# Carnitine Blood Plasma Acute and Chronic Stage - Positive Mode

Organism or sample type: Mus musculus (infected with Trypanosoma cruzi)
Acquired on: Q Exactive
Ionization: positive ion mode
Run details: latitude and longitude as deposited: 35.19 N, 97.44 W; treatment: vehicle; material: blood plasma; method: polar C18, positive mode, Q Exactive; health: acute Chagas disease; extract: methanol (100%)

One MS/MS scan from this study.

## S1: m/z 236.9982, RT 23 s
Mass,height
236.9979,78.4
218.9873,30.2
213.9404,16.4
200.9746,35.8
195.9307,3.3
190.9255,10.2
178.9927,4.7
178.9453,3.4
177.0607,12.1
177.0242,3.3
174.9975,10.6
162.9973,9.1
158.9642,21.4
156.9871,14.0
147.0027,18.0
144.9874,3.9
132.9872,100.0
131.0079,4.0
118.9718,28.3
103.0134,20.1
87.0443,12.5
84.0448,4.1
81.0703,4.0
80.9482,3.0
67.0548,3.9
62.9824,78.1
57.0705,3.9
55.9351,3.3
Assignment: Reads as inorganic or metal-containing ion. This scan alone may not settle the call.
